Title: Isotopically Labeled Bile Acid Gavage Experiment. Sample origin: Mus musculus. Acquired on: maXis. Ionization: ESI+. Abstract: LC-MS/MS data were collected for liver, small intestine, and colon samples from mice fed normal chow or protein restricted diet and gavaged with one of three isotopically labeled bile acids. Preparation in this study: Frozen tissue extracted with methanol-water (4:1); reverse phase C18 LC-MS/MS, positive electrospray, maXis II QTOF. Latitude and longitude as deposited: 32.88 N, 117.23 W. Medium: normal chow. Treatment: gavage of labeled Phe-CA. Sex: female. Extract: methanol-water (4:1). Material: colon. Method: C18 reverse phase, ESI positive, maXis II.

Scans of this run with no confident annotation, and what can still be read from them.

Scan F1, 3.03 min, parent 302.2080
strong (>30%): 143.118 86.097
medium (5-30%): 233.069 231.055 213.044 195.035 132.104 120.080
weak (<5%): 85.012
Ion formula probably C14H28N3O4+.
Peaks: 86.097 C5H12N+; 120.080 C8H10N+; 143.118 C7H15N2O+

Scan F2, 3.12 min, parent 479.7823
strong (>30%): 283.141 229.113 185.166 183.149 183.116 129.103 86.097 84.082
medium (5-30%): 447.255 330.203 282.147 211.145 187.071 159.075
By mass alone: 129.103 C6H13N2O+, 86.097 C5H12N+. Commonly read as 86.097 (leucine or isoleucine immonium), though other structures fit. Formula: undetermined. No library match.

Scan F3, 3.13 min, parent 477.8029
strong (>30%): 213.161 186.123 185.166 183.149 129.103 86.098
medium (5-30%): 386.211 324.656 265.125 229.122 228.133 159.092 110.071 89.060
By mass alone: 159.092 C10H11N2+, 129.103 C6H13N2O+, 110.071 C5H8N3+, 89.060 C4H9O2+. Commonly read as 159.092 (tryptophan immonium), 110.071 (histidine immonium), 89.060 (polyethylene glycol unit), though other structures fit. Formula: undetermined. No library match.

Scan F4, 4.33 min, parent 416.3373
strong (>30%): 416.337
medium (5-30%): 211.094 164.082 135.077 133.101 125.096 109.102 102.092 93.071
Ion formula probably C23H46NO5+.
Chance of each structure for C23H46NO5 [M]+: 0.10 2-hydroxyethyl-methyl-bis(2-octanoyloxyethyl)azanium, CCCCCCCC(=O)OCC[N+](C)(CCO)CCOC(=O)CCCCCCC; 0.90 none of these
Peaks: 102.092 C5H12NO+; 109.102 C8H13+; 125.096 C8H13O+; 133.101 C10H13+; 416.337 C23H46NO5+ precursor
